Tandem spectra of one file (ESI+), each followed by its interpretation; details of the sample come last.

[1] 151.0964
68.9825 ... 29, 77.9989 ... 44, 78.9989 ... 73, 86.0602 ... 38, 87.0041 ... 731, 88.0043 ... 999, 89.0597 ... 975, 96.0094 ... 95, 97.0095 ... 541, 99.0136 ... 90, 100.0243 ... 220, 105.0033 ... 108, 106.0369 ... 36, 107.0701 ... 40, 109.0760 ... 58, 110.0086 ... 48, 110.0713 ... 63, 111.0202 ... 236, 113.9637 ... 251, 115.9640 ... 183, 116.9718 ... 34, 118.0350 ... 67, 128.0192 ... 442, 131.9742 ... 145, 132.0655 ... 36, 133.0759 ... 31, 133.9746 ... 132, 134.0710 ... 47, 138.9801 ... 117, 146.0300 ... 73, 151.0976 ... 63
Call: Ion formula C6H15O4+; adduct and structure open. Much of the strong signal is not assigned to this ion. RT = 2.1 min

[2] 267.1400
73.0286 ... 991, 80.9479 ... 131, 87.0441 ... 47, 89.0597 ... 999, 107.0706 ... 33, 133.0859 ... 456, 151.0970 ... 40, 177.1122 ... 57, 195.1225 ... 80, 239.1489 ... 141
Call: Fragments with one fitting formula: 89.0597 C4H9O2+, 73.0286 C3H5O2+. Often a marker: 89.0597 (polyethylene glycol unit); isomers are possible. RT = 2.1 min

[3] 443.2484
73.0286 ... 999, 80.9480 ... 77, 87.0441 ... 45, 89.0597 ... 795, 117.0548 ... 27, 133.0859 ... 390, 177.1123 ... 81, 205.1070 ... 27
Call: C19H39O11+; most likely C19H38O11 as [M+H]+. No structure assigned. RT = 2.1 min.
Peak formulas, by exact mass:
- 177.1123: C8H17O4+
- 89.0597: C4H9O2+
- 87.0441: C4H7O2+
- 73.0286: C3H5O2+
Chance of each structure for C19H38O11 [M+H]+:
- 0.17 O=COCCOCCOCCOCCOCCOCCOCCOCCOCCO (in silico)
- 0.05 O=C(O)CCOCCOCCOCCOCCOCCOCCOCCOCCO
- 0.78 other

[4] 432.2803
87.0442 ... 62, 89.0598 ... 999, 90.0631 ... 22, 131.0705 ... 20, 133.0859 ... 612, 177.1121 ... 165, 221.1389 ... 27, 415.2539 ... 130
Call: Likely Nonaethylene glycol, OCCOCCOCCOCCOCCOCCOCCOCCOCCO (C18H38O10, [M+NH4]+). Likely class: Organooxygen compounds. RT = 2.1 min.
Peak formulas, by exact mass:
- 415.2539: C18H39O10+ (loss of NH3)
- 177.1121: C8H17O4+ (piece *CCOCCOCCOCCO)
- 89.0598: C4H9O2+ (piece *CCOCCO)
- 87.0442: C4H7O2+
Chance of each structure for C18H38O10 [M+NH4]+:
- 0.88 Nonaethylene glycol, OCCOCCOCCOCCOCCOCCOCCOCCOCCO
- 0.12 other

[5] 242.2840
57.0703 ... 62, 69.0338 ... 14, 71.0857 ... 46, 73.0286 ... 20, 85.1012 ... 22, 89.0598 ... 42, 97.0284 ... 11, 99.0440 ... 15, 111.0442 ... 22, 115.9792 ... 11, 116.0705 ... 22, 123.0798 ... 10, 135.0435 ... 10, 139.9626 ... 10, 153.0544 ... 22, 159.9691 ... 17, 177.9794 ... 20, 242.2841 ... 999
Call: Ion formula C16H36N+; adduct and structure open. RT = 2.2 min

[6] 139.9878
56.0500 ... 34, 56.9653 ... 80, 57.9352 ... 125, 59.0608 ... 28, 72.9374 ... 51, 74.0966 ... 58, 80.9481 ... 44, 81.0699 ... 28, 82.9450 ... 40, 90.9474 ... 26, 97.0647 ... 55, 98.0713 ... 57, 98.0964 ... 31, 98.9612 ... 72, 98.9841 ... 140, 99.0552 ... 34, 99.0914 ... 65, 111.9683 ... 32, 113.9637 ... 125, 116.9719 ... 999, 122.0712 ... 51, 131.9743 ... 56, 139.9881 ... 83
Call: Likely inorganic or metal-containing ion. RT = 2.2 min

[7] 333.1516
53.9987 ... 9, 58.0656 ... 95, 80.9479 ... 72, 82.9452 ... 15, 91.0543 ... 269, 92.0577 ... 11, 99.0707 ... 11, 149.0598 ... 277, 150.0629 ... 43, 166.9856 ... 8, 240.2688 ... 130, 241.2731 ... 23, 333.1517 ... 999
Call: Fragments with one fitting formula: 91.0543 C7H7+, 58.0656 C3H8N+. Often a marker: 91.0543 (benzyl or tropylium); isomers are possible. RT = 2.2 min

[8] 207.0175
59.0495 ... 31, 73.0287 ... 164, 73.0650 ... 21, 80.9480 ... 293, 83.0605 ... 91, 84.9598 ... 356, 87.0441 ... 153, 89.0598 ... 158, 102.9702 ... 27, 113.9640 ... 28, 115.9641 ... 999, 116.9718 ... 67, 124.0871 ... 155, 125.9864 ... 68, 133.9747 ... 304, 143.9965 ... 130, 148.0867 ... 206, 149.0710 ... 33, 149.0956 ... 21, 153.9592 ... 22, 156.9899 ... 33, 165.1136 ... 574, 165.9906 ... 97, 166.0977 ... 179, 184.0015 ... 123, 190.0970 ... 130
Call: Fragments with one fitting formula: 87.0441 C4H7O2+, 83.0605 C4H7N2+, 73.0287 C3H5O2+. RT = 2.2 min

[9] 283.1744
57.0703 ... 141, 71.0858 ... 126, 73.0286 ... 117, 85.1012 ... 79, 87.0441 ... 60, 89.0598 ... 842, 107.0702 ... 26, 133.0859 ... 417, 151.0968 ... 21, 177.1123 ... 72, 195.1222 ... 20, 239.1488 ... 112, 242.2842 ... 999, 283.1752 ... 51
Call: Ion formula C12H27O7+; adduct and structure open. Likely class: Organooxygen compounds. May be an in-source fragment. RT = 2.2 min.
Peak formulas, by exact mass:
- 283.1752: C12H27O7+ precursor
- 239.1488: C10H23O6+ (loss of C2H4O)
- 177.1123: C8H17O4+
- 89.0598: C4H9O2+
- 87.0441: C4H7O2+
- 85.1012: C6H13+
- 73.0286: C3H5O2+
- 71.0858: C5H11+
- 57.0703: C4H9+

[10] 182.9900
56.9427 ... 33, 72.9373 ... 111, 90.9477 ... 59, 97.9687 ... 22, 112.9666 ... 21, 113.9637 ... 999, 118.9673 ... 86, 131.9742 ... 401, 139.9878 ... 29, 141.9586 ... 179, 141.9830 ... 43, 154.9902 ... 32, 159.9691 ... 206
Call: Likely inorganic or metal-containing ion. RT = 2.2 min

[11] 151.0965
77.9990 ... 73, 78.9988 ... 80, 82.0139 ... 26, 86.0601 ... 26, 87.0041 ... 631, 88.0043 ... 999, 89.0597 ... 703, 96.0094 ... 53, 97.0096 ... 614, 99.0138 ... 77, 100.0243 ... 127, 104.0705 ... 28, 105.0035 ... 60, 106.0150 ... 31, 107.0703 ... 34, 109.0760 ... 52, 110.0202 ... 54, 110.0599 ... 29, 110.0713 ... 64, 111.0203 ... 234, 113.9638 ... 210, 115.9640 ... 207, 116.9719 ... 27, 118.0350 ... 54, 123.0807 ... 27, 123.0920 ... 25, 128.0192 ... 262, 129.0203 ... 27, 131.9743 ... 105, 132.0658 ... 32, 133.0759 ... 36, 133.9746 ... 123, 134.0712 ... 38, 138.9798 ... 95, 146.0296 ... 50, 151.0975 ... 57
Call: Ion formula C6H15O4+; adduct and structure open. Much of the strong signal is not assigned to this ion. RT = 2.2 min

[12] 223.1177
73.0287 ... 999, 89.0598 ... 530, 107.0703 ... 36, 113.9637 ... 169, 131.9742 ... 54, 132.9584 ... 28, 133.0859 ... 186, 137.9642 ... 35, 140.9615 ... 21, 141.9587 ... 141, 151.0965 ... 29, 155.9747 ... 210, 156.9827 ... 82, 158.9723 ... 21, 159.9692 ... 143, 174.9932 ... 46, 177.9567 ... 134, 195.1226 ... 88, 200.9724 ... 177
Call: Likely 2-[2-[2-(2-hydroxyethoxy)ethoxy]ethoxy]ethyl formate, O=COCCOCCOCCOCCO (C9H18O6, [M+H]+). Likely class: Carboxylic acids and derivatives. RT = 2.2 min.
Peak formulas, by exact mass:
- 195.1226: C8H19O5+ (loss of CO)
- 89.0598: C4H9O2+ (piece *CCOCCO)
- 73.0287: C3H5O2+
Chance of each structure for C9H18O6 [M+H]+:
- 0.77 2-[2-[2-(2-hydroxyethoxy)ethoxy]ethoxy]ethyl formate, O=COCCOCCOCCOCCO
- 0.23 other

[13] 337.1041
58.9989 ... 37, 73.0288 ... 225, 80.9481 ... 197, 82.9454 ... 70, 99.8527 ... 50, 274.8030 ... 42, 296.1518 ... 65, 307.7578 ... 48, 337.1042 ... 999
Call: Tentative composition C18H18NaO5+. This ion alone may not settle the call. RT = 2.2 min

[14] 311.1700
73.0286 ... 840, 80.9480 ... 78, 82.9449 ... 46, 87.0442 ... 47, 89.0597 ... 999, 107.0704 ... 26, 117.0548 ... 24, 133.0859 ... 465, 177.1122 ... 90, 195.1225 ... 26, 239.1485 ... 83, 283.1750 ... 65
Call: Likely O=COCCOCCOCCOCCOCCOCCO (C13H26O8, [M+H]+). Likely class: Carboxylic acids and derivatives. RT = 2.3 min.
Peak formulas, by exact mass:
- 283.1750: C12H27O7+ (loss of CO)
- 239.1485: C10H23O6+ (loss of C3H4O2)
- 177.1122: C8H17O4+ (piece *CCOCCOCCOCCO)
- 89.0597: C4H9O2+ (piece *CCOCCO)
- 87.0442: C4H7O2+
- 73.0286: C3H5O2+
Chance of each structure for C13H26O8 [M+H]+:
- 0.71 O=COCCOCCOCCOCCOCCOCCO
- 0.03 O=C(O)CCOCCOCCOCCOCCOCCO
- 0.26 other

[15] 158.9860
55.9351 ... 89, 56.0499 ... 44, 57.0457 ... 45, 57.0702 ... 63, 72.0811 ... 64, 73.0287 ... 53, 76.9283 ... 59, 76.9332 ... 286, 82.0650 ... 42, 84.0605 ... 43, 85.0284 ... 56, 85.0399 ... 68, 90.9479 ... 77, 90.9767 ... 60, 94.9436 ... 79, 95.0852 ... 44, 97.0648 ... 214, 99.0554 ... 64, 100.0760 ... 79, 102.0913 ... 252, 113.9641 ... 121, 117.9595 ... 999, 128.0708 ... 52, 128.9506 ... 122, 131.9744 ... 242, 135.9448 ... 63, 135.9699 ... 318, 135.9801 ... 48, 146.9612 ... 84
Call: Likely inorganic or metal-containing ion. RT = 2.3 min

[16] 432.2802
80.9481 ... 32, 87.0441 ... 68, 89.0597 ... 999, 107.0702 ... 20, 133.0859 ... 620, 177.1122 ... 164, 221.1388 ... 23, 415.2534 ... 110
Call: Likely Nonaethylene glycol, OCCOCCOCCOCCOCCOCCOCCOCCOCCO (C18H38O10, [M+NH4]+). Likely class: Organooxygen compounds. RT = 2.3 min.
Peak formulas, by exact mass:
- 415.2534: C18H39O10+ (loss of NH3)
- 177.1122: C8H17O4+ (piece *CCOCCOCCOCCO)
- 89.0597: C4H9O2+ (piece *CCOCCO)
- 87.0441: C4H7O2+
Chance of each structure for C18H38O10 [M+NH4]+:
- 0.88 Nonaethylene glycol, OCCOCCOCCOCCOCCOCCOCCOCCOCCO
- 0.12 other

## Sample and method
Mass spectrometer: Q Exactive
Study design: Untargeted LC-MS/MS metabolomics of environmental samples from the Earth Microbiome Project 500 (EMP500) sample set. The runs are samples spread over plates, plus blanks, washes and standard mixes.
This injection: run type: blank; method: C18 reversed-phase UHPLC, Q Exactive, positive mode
Title: EMP 500 Metabolomics
Repository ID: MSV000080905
